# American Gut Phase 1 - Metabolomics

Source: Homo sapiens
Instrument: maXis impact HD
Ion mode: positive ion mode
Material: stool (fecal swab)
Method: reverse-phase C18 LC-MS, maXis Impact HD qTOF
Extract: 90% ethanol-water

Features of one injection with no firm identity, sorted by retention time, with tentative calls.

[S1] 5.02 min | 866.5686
89.0563 = 6
131.0705 = 7 [C6H11O3+]
131.0831 = 7
133.0844 = 15
159.1170 = 6 [C12H15+]
171.1368 = 100 [C10H19O2+]
172.1409 = 17
173.0748 = 5
177.1076 = 6
866.5649 = 58 [C40H84NO18+ precursor]
Annotation: [M+NH4]+ of C40H80O18; best candidate, uncertain: CCCCCCCC(=O)OCCOCCOCCOCCOCCOCCOCCOCCOCCOCCOCCOCCOCCOCCOCCOCCO. A better scan would help confirm this. (p = 0.68).
Candidates for C40H80O18 [M+NH4]+, with the chance of each: CCCCCCCC(=O)OCCOCCOCCOCCOCCOCCOCCOCCOCCOCCOCCOCCOCCOCCOCCOCCO 0.68 | something else 0.32

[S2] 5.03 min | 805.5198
89.0581 = 6
133.0827 = 10
171.1366 = 100 [C10H19O2+]
172.1397 = 6
177.1141 = 15
199.1282 = 4
221.1313 = 5 [C17H17+]
303.2198 = 4
354.2163 = 4
801.4654 = 4
Annotation: Best ion formula, uncertain: C38H77O17+. A better scan would help confirm this. (p = 0.72).
Candidates for C38H76O17 [M+H]+, with the chance of each: CCCCC(CC)C(=O)OCCOCCOCCOCCOCCOCCOCCOCCOCCOCCOCCOCCOCCOCCOCCO 0.09 | CCCCCCCC(=O)OCCOCCOCCOCCOCCOCCOCCOCCOCCOCCOCCOCCOCCOCCOCCO 0.06 | something else 0.85

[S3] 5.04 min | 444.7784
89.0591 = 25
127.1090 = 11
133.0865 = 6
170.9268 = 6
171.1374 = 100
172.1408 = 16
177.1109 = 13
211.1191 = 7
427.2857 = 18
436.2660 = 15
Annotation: Low-mass fragments fit 133.0865 C6H13O3+, 89.0591 C4H9O2+. Commonly read as 89.0591 (polyethylene glycol unit), though other structures fit.

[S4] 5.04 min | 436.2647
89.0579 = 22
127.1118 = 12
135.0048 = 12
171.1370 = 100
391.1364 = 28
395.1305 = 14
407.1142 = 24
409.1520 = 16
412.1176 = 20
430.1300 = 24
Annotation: Low-mass fragments fit 127.1118 C8H15O+.

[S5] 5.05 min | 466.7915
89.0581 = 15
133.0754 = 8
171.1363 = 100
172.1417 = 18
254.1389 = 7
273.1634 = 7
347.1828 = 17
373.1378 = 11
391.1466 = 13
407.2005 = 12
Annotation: Low-mass fragments fit 133.0754 C8H9N2+.

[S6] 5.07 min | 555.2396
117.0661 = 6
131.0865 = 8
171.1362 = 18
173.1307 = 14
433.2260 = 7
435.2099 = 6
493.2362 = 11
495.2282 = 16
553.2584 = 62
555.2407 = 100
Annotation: Best ion formula, uncertain: C25H40NaO12+. This ion alone may not settle the call.

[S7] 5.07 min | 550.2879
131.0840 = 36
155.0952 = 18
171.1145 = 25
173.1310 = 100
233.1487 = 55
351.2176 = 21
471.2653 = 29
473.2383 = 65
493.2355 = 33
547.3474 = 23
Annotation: Best ion formula, uncertain: C25H44NO12+. A better scan would help confirm this.

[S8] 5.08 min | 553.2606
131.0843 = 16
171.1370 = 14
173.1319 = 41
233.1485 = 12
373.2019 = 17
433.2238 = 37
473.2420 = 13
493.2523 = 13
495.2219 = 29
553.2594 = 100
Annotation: Composition C26H42NaO11+; not identified further. A better scan would help confirm this.

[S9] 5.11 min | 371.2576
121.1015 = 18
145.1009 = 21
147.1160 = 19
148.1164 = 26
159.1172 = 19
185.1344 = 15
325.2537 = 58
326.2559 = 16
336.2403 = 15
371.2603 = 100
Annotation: Low-mass fragments fit 159.1172 C12H15+, 147.1160 C11H15+, 145.1009 C11H13+, 121.1015 C9H13+.

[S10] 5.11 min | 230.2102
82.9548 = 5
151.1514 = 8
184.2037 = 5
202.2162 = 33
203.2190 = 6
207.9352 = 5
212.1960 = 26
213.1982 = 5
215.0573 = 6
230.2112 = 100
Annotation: Composition C13H28NO2+; not identified further. A better scan would help confirm this.

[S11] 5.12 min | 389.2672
145.1019 = 9
147.1153 = 14
149.1333 = 8
325.2504 = 30 [C23H33O+ (loss of CH2O2 + H2O)]
326.2534 = 9
353.2445 = 22
371.2589 = 100 [C24H35O3+ (loss of H2O)]
372.2587 = 31
387.2028 = 7
389.2633 = 10 [C24H37O4+ precursor]
Annotation: Composition C24H37O4+; not identified further. A better scan would help confirm this. (p = 0.95).
Candidates for C24H36O4 [M+H]+, with the chance of each: 3,12-Diketocholanic acid, CC(CCC(=O)O)C1CCC2C3CCC4CC(=O)CCC4(C)C3CC(=O)C12C 0.09 | 7,12-Dioxo-5beta-cholan-24-oic acid, CC(CCC(=O)O)C1CCC2C3C(=O)CC4CCCCC4(C)C3CC(=O)C12C 0.03 | something else 0.88

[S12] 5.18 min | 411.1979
93.0673 = 2
119.0844 = 16 [C9H11+]
149.1321 = 14 [C11H17+]
291.1538 = 4
349.1981 = 2 [C18H30NaO5+ (loss of CH2O3)]
350.1960 = 2
351.1786 = 13
352.1830 = 2
409.2136 = 10
411.1980 = 100 [C19H32NaO8+ precursor]
Annotation: C19H32NaO8+; most likely C19H32O8 as [M+Na]+. No structure assigned. (p = 0.90)

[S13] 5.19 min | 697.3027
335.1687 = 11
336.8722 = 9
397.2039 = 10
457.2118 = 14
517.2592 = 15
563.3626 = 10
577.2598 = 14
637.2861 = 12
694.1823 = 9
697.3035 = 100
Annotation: Best ion formula, uncertain: C32H50NaO15+. A better scan would help confirm this.

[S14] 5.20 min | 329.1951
79.0519 = 9
80.0571 = 7
83.0832 = 12
91.0515 = 9
93.0689 = 22 [C7H9+]
107.0857 = 17 [C8H11+]
109.0991 = 9
149.1316 = 100 [C11H17+]
150.1341 = 21
209.1517 = 7
Annotation: C17H29O6+; most likely C17H28O6 as [M+H]+. No structure assigned. A better scan would help confirm this. (p = 0.88)

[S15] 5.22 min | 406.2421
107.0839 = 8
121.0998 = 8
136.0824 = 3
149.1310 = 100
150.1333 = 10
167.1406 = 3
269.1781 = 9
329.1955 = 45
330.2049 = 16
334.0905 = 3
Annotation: Best ion formula, uncertain: C19H36NO8+. A better scan would help confirm this.

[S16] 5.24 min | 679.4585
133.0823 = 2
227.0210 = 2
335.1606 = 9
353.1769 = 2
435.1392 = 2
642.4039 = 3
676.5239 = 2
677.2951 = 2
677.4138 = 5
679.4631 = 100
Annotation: Best ion formula, uncertain: C33H68NaO12+. This ion alone may not settle the call.

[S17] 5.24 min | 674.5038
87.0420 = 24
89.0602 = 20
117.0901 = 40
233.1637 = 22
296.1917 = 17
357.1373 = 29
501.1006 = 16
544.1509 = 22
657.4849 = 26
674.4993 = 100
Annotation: Best ion formula, uncertain: C33H72NO12+. A better scan would help confirm this.

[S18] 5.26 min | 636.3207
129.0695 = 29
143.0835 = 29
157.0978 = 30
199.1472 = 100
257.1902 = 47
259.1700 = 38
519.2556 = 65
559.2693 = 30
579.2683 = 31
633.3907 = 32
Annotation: Best ion formula, uncertain: C29H50NO14+. This ion alone may not settle the call.

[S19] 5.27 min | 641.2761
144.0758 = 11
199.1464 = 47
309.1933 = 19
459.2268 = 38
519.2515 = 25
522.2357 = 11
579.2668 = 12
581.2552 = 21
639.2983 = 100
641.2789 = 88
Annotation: Best ion formula, uncertain: C29H46NaO14+. A better scan would help confirm this.

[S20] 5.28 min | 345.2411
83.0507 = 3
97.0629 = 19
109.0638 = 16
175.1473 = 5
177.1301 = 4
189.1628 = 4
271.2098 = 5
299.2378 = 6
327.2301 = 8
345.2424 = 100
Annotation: C22H33O3+; most likely C22H32O3 as [M+H]+. No structure assigned.

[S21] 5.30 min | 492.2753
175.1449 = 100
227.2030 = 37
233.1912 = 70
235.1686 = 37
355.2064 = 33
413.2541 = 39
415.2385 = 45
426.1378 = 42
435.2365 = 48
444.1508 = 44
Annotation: Best ion formula, uncertain: C27H42NO5S+. A better scan would help confirm this. Some main peaks are unassigned, so the spectrum may be mixed.

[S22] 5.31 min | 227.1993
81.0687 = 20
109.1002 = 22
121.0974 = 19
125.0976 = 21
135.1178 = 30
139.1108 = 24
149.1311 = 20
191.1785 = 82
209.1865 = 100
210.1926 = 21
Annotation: Composition C14H27O2+; not identified further. A better scan would help confirm this.

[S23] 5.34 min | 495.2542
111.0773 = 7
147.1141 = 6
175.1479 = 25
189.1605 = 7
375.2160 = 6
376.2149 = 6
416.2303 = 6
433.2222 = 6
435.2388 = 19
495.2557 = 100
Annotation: Best ion formula, uncertain: C24H40NaO9+. A better scan would help confirm this.

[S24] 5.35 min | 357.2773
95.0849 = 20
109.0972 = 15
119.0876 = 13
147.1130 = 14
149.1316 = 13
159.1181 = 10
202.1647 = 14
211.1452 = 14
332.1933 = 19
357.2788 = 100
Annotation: Composition C24H37O2+; not identified further. A better scan would help confirm this.

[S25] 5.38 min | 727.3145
128.0617 = 13 [C10H8+•]
197.1333 = 16 [C15H17+]
225.1606 = 16
285.1860 = 15 [C19H25O2+]
413.2544 = 23 [C22H37O7+]
607.2745 = 24
665.3222 = 12
667.2963 = 35
725.3398 = 39
727.3158 = 100 [C33H52NaO16+ precursor]
Annotation: Best ion formula, uncertain: C33H52NaO16+. A better scan would help confirm this. (p = 0.79)

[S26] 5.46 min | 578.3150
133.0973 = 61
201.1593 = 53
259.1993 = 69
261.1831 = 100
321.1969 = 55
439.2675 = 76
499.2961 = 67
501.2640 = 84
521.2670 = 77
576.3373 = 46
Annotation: Best ion formula, uncertain: C27H48NO12+. A better scan would help confirm this.

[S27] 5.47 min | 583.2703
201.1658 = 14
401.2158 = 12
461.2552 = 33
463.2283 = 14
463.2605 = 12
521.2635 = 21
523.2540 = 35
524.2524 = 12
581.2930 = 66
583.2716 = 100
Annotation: Best ion formula, uncertain: C27H44NaO12+. A better scan would help confirm this.

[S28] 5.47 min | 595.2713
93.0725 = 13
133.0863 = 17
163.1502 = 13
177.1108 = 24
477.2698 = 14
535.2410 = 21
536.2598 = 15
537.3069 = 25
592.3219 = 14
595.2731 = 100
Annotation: Best ion formula, uncertain: C28H44NaO12+. A better scan would help confirm this.

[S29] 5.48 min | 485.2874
95.0843 = 5
155.0113 = 4
313.2725 = 100 [C19H37O3+]
314.2765 = 29
351.2143 = 6 [C20H31O5+]
401.1602 = 11
419.1821 = 11
442.1942 = 10
449.2722 = 7
467.2758 = 7 [C22H44O8P+ (loss of H2O)]
Annotation: Probably LPG 16:0, C22H45O9P, as [M+H]+. (p = 0.75)

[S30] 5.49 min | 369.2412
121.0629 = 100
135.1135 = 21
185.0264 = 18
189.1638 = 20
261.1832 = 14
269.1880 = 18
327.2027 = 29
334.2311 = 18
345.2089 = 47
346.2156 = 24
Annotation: Best ion formula, uncertain: C24H33O3+. A better scan would help confirm this. Some main peaks are unassigned, so the spectrum may be mixed.

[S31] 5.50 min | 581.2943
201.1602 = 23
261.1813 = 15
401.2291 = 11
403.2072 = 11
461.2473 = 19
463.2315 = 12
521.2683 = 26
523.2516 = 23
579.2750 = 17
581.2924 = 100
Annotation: Best ion formula, uncertain: C28H46NaO11+. A better scan would help confirm this.

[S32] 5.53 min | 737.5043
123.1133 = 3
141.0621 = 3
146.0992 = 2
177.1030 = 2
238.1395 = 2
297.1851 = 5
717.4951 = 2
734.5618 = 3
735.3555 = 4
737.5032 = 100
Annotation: Composition C36H74NaO13+; not identified further. This ion alone may not settle the call.

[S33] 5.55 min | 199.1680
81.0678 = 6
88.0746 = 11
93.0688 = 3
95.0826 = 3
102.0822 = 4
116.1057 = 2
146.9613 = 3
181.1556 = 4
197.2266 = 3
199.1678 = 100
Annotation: Composition C12H23O2+; not identified further. A better scan would help confirm this.

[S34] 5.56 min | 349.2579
77.0036 = 1
82.0725 = 2
95.0836 = 7
151.1470 = 11 [C11H19+]
152.1509 = 2
195.1201 = 2
199.1677 = 100 [C12H23O2+]
200.1716 = 13
211.1655 = 6
271.1904 = 5 [C15H27O4+ (loss of C3H10O2)]
Annotation: [M+H]+ of C18H36O6, probably 2-[2-[2-(2-hydroxyethoxy)ethoxy]ethoxy]ethyl decanoate, CCCCCCCCCC(=O)OCCOCCOCCOCCO. (p = 0.71).
Candidates for C18H36O6 [M+H]+, with the chance of each: 2-[2-[2-(2-hydroxyethoxy)ethoxy]ethoxy]ethyl decanoate, CCCCCCCCCC(=O)OCCOCCOCCOCCO 0.71 | something else 0.29
